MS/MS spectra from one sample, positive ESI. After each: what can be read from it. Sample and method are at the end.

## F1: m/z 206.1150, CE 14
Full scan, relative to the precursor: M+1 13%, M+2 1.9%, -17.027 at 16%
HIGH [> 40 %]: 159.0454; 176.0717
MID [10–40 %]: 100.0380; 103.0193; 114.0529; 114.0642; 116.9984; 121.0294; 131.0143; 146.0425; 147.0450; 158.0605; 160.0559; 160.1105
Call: Tentative composition C12H16NO2+. This spectrum alone may not be enough to confirm it. Some main peaks are unassigned, so the spectrum may be mixed. Eluted at 13.5 min.

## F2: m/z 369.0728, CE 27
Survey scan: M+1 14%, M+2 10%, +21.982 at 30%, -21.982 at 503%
HIGH [> 40 %]: 155.0792 [C7H11N2O2+]; 221.0927 [C8H17N2O3S+ loss of C2H5NaO4S]; 261.0850 [C8H18N2NaO4S+ loss of C2H4O3S]; 369.0732 [precursor]
MID [10–40 %]: 100.0742 [C5H10NO+]; 113.1056 [C6H13N2+]; 127.0846 [C6H11N2O+]; 135.0087; 169.0953 [C8H13N2O2+ loss of C2H9NaO5S2]; 202.0864 [C7H17NNaO2S+ loss of C3H5NO5S]; 238.1068; 243.0751 [C8H16N2NaO3S+ loss of C2H6O4S]; 279.1342; 330.1445
Call: C10H22N2NaO7S2+; most likely C10H22N2O7S2 as [M+Na]+. No structure assigned. This ion alone may not settle the call. Estimated probability 0.77. Eluted at 13.6 min.

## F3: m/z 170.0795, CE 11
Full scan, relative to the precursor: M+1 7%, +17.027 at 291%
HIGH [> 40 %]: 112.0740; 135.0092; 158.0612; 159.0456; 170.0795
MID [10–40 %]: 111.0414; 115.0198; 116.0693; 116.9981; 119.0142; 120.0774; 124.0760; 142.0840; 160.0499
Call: Tentative composition C8H12NO3+. This ion alone may not settle the call. Some main peaks are unassigned, so the spectrum may be mixed. Eluted at 13.7 min.

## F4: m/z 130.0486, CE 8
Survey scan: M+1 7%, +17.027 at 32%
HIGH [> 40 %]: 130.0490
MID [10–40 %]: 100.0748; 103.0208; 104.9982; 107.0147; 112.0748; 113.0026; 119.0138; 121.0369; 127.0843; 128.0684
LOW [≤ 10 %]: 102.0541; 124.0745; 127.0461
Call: Tentative composition C5H8NO3+. Possibly formed in the source. Eluted at 13.7 min.

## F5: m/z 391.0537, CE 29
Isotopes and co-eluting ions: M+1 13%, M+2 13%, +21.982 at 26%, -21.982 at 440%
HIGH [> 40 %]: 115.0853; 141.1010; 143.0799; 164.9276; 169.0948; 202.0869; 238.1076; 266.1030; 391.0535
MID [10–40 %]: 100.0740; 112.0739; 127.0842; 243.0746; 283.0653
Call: By mass alone: 143.0799 C6H11N2O2+, 115.0853 C5H11N2O+. Eluted at 13.7 min.

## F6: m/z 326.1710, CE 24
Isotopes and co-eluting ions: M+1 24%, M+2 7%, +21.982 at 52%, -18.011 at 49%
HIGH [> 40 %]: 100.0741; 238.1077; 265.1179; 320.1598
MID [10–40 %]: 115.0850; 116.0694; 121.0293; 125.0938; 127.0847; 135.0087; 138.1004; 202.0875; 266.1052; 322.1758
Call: By mass alone: 116.0694 C5H10NO2+, 115.0850 C5H11N2O+. Eluted at 13.8 min.

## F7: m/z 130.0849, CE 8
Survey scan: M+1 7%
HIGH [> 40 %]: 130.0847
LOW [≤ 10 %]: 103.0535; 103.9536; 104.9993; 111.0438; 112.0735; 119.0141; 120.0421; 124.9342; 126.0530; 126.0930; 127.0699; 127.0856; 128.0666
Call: Tentative composition C6H12NO2+. A better scan would help confirm this. Eluted at 14.0 min.

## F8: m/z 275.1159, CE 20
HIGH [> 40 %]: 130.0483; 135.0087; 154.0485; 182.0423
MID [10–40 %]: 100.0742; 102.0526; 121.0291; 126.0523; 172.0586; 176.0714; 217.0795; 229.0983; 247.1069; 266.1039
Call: By mass alone: 130.0483 C5H8NO3+. Eluted at 14.2 min.

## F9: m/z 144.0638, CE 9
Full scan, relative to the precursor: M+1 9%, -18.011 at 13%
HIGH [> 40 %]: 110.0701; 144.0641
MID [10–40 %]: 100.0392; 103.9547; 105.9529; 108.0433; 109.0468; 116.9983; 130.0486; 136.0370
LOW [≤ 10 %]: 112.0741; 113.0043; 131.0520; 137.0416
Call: Losses from the precursor: 2 H2O to 108.0433. By mass alone: 130.0486 C5H8NO3+, 100.0392 C4H6NO2+. Eluted at 14.2 min.

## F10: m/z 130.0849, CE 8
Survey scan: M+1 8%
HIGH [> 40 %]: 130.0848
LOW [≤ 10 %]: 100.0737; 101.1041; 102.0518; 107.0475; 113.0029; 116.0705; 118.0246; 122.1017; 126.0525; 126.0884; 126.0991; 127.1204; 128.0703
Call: Losses from the precursor: CH2O to 100.0737. By mass alone: 128.0703 C6H10NO2+, 116.0705 C5H10NO2+. Eluted at 14.3 min.

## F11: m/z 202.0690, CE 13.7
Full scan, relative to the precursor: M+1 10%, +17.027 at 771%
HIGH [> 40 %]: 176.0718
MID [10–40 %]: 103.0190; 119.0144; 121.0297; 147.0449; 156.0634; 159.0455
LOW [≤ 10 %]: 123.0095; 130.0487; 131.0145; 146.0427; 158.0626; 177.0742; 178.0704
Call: Tentative composition C8H12NO5+. This ion alone may not settle the call. Some main peaks are unassigned, so the spectrum may be mixed. Eluted at 14.7 min.

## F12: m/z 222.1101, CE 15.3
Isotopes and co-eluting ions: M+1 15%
HIGH [> 40 %]: 123.0422 [C7H7O2+ loss of C5H9NO]; 159.0453; 176.1049 [C11H14NO+ loss of CH2O2]
MID [10–40 %]: 103.0202; 116.9984; 119.0482 [C8H7O+ loss of C4H9NO2]; 130.0485 [C5H8NO3+ loss of C7H8]; 131.0161; 147.0414; 156.0643 [C7H10NO3+ loss of C5H6]; 160.0571; 165.0528 [C9H9O3+ loss of C3H7N]; 217.1674; 222.1080 [precursor]
Call: C12H16NO3+; most likely C12H15NO3 as [M+H]+. No structure assigned. Estimated probability 0.93. Eluted at 15.0 min.
Chance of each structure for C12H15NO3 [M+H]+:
- 0.12 3-(4-hydroxyphenyl)-2-(prop-2-enylamino)propanoic acid, C=CCNC(Cc1ccc(O)cc1)C(=O)O
- 0.06 2-(cyclopropylamino)-3-(4-hydroxyphenyl)propanoic acid, O=C(O)C(Cc1ccc(O)cc1)NC1CC1
- 0.82 something else

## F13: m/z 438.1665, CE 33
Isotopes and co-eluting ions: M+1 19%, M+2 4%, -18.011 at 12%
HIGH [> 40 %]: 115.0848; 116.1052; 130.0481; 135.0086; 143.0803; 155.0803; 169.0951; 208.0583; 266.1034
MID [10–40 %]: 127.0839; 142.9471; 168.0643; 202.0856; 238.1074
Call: By mass alone: 155.0803 C7H11N2O2+, 143.0803 C6H11N2O2+, 130.0481 C5H8NO3+, 115.0848 C5H11N2O+. Eluted at 15.1 min.

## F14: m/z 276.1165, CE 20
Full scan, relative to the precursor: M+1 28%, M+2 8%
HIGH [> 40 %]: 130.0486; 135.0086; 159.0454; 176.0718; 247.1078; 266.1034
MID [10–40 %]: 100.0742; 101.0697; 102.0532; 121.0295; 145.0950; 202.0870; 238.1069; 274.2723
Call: By mass alone: 145.0950 C6H13N2O2+, 130.0486 C5H8NO3+, 102.0532 C4H8NO2+, 101.0697 C4H9N2O+. Eluted at 15.3 min.

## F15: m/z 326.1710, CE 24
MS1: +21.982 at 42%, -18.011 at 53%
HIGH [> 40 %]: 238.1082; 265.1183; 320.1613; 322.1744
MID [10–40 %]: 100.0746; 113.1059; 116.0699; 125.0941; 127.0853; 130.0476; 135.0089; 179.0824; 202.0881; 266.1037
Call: By mass alone: 116.0699 C5H10NO2+, 113.1059 C6H13N2+. Eluted at 15.5 min.

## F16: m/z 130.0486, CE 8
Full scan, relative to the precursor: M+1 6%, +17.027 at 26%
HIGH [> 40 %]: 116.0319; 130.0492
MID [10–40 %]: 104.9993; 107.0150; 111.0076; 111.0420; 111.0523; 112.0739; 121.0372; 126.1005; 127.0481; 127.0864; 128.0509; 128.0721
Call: Tentative composition C5H8NO3+. Eluted at 16.2 min.

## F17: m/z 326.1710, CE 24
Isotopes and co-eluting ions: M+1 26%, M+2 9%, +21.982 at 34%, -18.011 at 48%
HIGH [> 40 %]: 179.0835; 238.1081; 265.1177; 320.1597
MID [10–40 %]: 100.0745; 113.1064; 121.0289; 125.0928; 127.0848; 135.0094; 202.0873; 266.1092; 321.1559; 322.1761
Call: By mass alone: 113.1064 C6H13N2+. Eluted at 16.4 min.

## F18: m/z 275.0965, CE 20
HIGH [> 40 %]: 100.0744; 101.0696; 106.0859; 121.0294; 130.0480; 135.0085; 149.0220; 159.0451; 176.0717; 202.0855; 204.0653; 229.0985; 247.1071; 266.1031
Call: By mass alone: 130.0480 C5H8NO3+, 106.0859 C4H12NO2+, 101.0696 C4H9N2O+. Eluted at 16.5 min.

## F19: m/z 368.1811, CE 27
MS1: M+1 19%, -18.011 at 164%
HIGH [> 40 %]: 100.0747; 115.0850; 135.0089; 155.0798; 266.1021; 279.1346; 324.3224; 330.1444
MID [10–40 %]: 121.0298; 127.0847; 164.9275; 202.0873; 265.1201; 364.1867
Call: By mass alone: 115.0850 C5H11N2O+. Eluted at 16.5 min.

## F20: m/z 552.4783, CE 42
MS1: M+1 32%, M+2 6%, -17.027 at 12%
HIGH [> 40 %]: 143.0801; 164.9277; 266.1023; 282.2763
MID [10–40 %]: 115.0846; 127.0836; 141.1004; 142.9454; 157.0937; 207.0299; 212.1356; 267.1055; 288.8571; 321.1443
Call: By mass alone: 143.0801 C6H11N2O2+. Eluted at 16.7 min.

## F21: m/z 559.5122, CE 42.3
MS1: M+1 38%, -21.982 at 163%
HIGH [> 40 %]: 282.2760 [C18H36NO+]; 310.3073 [C20H40NO+]
MID [10–40 %]: 164.9277; 283.2788; 288.8566; 311.3098; 559.5124 [precursor]
LOW [≤ 10 %]: 143.0800 [C6H11N2O2+]; 155.0782 [C5H12N2NaO2+]; 186.9100; 266.1023; 281.2910; 309.3232 [C20H41N2+]; 321.1447
Call: Tentative composition C34H68N2NaO2+. This ion alone may not settle the call. Estimated probability 0.71. Eluted at 17.3 min.

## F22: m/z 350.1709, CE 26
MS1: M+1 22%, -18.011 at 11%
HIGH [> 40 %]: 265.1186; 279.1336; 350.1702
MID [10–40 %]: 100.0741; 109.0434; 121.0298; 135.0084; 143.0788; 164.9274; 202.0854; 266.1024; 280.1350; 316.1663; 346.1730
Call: No confident match or formula. Eluted at 17.6 min.

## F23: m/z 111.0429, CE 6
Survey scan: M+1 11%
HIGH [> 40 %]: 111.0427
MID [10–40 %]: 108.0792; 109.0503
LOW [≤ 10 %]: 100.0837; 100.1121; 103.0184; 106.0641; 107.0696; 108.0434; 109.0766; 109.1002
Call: Unknown. Eluted at 17.8 min.

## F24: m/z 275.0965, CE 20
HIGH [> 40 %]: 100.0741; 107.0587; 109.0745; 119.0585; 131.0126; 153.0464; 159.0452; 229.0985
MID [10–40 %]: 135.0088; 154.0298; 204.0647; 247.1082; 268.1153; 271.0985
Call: By mass alone: 119.0585 C7H7N2+, 109.0745 C6H9N2+. Eluted at 20.5 min.

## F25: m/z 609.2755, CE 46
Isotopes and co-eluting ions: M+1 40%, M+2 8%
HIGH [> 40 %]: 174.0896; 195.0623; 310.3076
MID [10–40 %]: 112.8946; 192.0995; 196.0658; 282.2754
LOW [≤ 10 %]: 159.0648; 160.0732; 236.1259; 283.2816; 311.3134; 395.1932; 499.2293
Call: Ion formula C33H41N2O9+; adduct and structure open. Eluted at 21.8 min.

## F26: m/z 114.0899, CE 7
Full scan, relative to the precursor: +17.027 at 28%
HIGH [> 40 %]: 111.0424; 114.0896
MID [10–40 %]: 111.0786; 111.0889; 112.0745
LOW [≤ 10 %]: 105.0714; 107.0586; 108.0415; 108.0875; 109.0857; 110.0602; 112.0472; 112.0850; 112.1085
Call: Tentative composition C6H12NO+. Possibly formed in the source. Eluted at 22.8 min.

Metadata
Organism or sample type: Homo sapiens
Mass spectrometer: Agilent 6550 QTOF
Method: HILIC positive mode
Material: follicular fluid
Clinical group: unexplained infertility
Sample: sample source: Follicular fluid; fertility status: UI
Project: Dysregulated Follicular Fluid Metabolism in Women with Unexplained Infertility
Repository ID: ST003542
